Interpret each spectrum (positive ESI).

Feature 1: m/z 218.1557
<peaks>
218.156 ; intensité 100.00 = C14H20NO+ precursor,
120.045 ; intensité 30.44 = C7H6NO+,
200.144 ; intensité 12.84 = C14H18N+,
157.085 ; intensité 11.18,
213.127 ; intensité 6.00,
132.076 ; intensité 5.59,
173.115 ; intensité 4.97,
152.978 ; intensité 4.76,
146.101 ; intensité 4.14,
143.072 ; intensité 3.73,
195.965 ; intensité 3.11,
200.114 ; intensité 3.11
</peaks>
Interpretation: Tentative composition C14H20NO+. (p = 0.66). RT = 3.5 min

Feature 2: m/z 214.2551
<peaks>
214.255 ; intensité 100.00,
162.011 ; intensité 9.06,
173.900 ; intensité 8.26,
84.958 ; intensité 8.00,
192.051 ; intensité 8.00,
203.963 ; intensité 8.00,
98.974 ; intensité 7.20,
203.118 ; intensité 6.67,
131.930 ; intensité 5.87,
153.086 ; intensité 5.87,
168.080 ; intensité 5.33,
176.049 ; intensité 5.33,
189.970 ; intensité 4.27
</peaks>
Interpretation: Tentative composition C14H32N+. A better scan would help confirm this. RT = 3.5 min

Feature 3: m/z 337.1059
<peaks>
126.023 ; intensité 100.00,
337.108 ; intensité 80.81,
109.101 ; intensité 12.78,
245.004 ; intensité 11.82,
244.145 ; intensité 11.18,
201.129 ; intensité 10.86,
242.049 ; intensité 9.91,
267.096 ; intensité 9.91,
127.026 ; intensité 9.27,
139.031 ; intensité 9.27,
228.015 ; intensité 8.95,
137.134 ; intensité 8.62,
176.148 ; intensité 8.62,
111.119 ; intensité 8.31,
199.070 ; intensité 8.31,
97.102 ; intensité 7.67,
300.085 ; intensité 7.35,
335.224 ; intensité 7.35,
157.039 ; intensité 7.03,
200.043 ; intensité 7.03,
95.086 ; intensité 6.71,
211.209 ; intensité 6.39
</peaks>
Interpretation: Tentative composition C18H18NaO5+. The call may need more than this one scan. RT = 3.5 min

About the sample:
Source: Mus musculus
Acquired on: Bruker impact HD (Q-TOF)
Sample: time: embryonic day 17.5; material: fetal brain
Dataset: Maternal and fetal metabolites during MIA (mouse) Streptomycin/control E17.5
